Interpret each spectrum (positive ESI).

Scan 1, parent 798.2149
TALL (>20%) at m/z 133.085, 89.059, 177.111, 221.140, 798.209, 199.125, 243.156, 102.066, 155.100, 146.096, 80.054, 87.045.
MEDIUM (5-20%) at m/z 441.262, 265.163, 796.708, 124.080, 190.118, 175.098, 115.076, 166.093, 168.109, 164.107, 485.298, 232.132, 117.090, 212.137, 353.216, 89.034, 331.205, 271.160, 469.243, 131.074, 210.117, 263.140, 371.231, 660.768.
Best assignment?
Small ions: 89.059 C4H9O2+, 87.045 C4H7O2+. Possible markers: 89.059 (polyethylene glycol unit). Elutes at 254 s.

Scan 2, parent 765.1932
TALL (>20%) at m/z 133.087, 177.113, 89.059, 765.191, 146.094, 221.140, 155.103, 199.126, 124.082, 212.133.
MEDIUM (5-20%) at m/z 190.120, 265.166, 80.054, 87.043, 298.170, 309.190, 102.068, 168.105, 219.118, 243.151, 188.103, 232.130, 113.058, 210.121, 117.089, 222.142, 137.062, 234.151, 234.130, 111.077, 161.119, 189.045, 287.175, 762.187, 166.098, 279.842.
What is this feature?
Small ions: 89.059 C4H9O2+, 87.043 C4H7O2+. Possible markers: 89.059 (polyethylene glycol unit). Elutes at 252 s.

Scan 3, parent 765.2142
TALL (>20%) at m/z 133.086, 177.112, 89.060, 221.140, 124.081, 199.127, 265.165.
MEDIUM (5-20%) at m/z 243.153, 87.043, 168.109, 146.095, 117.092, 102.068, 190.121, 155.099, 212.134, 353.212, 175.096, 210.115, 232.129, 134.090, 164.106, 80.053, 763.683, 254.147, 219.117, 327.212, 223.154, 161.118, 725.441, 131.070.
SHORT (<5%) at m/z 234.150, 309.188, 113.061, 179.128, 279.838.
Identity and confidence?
Small ions: 117.092 C6H13O2+, 89.060 C4H9O2+. Possible markers: 89.060 (polyethylene glycol unit). Elutes at 252 s.

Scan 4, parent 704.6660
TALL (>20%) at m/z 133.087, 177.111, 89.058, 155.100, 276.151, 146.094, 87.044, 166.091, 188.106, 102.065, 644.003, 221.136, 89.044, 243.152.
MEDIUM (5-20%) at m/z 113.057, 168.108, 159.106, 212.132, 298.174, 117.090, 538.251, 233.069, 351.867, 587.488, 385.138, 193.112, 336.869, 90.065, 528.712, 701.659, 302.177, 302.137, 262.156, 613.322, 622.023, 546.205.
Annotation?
Small ions: 102.065 C3H8N3O+, 87.044 C4H7O2+. Elutes at 249 s.

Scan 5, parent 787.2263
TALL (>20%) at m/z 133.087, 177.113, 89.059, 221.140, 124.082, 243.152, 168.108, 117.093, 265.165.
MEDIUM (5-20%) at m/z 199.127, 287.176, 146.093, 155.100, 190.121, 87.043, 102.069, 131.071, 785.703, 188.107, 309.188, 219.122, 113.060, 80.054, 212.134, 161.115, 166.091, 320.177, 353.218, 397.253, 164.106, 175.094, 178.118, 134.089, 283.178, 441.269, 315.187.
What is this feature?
Small ions: 89.059 C4H9O2+, 87.043 C4H7O2+. Possible markers: 89.059 (polyethylene glycol unit). Elutes at 253 s.

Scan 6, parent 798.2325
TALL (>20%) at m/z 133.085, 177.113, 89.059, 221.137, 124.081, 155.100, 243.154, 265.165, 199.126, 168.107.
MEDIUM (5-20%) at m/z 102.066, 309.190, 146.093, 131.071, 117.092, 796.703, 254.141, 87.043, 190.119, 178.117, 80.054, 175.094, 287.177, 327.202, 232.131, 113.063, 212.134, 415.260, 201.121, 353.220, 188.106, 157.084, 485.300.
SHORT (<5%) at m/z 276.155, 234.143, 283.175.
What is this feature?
Small ions: 89.059 C4H9O2+, 87.043 C4H7O2+. Possible markers: 89.059 (polyethylene glycol unit). Elutes at 254 s.

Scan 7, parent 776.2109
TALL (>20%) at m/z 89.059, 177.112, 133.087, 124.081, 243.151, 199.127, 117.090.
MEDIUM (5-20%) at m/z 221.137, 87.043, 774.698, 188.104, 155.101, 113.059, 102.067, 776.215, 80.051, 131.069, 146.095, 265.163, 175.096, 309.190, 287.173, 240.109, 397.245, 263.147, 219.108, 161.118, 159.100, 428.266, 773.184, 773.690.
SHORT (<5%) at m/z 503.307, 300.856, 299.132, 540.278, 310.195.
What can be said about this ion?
Small ions: 133.087 C6H13O3+, 89.059 C4H9O2+. Possible markers: 133.087 (polyethylene glycol unit), 89.059 (polyethylene glycol unit). Elutes at 253 s.

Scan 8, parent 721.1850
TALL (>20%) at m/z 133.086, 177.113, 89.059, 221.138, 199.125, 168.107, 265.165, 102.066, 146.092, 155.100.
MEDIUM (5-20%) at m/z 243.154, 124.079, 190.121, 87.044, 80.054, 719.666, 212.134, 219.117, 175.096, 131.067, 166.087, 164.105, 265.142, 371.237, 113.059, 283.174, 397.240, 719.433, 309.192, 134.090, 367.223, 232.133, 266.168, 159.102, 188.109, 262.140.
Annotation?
Small ions: 146.092 C5H12N3O2+, 89.059 C4H9O2+, 87.044 C4H7O2+. Possible markers: 89.059 (polyethylene glycol unit). Elutes at 250 s.

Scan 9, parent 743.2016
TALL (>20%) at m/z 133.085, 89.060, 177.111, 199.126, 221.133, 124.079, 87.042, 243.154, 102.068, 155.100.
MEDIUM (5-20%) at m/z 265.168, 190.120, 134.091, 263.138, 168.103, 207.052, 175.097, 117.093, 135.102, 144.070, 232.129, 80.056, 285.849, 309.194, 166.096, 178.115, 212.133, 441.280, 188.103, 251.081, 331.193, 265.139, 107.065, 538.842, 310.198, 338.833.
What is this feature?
Small ions: 135.102 C6H15O3+, 89.060 C4H9O2+. Possible markers: 89.060 (polyethylene glycol unit). Elutes at 252 s.

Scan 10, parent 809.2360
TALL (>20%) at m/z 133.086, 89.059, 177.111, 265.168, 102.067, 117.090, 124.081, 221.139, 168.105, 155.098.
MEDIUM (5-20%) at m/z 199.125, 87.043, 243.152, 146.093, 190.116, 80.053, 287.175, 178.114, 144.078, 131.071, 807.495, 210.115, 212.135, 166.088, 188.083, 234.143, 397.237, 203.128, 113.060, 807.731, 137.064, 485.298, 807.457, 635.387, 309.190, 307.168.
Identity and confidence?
Small ions: 89.059 C4H9O2+, 87.043 C4H7O2+. Possible markers: 89.059 (polyethylene glycol unit). Elutes at 254 s.

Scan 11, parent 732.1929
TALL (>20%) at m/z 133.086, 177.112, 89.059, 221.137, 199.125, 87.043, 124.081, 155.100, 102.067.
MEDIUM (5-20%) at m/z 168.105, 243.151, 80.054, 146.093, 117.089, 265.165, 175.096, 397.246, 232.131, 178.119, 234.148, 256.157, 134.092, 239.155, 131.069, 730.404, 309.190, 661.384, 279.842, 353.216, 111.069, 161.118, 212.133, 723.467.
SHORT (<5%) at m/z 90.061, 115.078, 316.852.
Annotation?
Best ion formula, uncertain: C37H34NO15+. This scan alone may not settle the call. Elutes at 251 s.
Fragment ions: m/z 234.148 C14H20NO2+; m/z 177.112 C8H17O4+; m/z 175.096 C8H15O4+; m/z 161.118 C8H17O3+; m/z 133.086 C6H13O3+; m/z 131.069 C6H11O3+; m/z 89.059 C4H9O2+; m/z 87.043 C4H7O2+

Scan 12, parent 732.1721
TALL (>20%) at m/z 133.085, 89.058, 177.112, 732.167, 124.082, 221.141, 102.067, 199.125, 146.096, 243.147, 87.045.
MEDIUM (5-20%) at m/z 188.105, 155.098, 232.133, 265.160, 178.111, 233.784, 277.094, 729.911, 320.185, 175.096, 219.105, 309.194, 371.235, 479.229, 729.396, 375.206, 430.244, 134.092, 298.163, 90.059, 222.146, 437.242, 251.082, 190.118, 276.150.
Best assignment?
Small ions: 146.096 C10H12N+, 89.058 C4H9O2+, 87.045 C4H7O2+. Possible markers: 89.058 (polyethylene glycol unit). Elutes at 250 s.

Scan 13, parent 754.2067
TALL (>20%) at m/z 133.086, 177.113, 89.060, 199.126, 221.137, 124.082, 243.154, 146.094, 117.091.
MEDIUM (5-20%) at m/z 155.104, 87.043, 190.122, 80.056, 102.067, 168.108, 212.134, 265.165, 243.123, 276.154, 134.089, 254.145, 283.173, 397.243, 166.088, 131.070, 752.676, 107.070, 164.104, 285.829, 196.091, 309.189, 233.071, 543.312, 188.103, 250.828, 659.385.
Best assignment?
Small ions: 107.070 C4H11O3+, 89.060 C4H9O2+, 87.043 C4H7O2+. Possible markers: 89.060 (polyethylene glycol unit). Elutes at 252 s.

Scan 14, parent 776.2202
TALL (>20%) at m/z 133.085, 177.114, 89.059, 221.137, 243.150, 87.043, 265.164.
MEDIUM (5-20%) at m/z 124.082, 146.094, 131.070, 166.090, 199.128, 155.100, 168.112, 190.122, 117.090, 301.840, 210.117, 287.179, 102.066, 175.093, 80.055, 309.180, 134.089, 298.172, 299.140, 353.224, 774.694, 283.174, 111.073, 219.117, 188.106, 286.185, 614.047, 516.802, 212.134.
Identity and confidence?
Best ion formula, uncertain: C32H42NO21+. This scan alone may not settle the call. Elutes at 253 s.
Fragment ions: m/z 287.179 C22H23+; m/z 283.174 C12H27O7+; m/z 265.164 C12H25O6+; m/z 221.137 C10H21O5+; m/z 219.117 C17H15+; m/z 190.122 C12H16NO+; m/z 188.106 C12H14NO+; m/z 177.114 C8H17O4+; m/z 133.085 C6H13O3+; m/z 131.070 C6H11O3+; m/z 117.090 C6H13O2+; m/z 89.059 C4H9O2+

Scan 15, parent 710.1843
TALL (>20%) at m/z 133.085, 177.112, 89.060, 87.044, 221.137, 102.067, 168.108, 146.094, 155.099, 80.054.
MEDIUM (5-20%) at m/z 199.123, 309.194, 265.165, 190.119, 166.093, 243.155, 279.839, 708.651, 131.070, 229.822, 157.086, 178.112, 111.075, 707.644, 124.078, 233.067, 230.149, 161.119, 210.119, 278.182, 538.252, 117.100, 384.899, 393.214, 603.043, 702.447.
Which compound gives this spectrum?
Small ions: 89.060 C4H9O2+, 87.044 C4H7O2+. Possible markers: 89.060 (polyethylene glycol unit). Elutes at 250 s.

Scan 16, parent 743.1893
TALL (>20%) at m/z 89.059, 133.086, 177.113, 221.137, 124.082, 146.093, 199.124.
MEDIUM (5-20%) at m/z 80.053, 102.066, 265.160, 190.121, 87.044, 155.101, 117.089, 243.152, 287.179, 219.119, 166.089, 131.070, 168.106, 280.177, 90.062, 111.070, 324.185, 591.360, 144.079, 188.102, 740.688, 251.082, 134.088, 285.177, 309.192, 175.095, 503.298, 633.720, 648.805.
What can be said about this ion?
Small ions: 89.059 C4H9O2+, 87.044 C4H7O2+. Possible markers: 89.059 (polyethylene glycol unit). Elutes at 251 s.

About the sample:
Source: Homo sapiens
MS platform: impact
Sample: extract: ethanol-water (9:1); clinical group: healthy; material: feces; method: C18 reverse phase, ESI positive, Maxis Impact HD; time: day 6
Data set: Malawi Legume Study
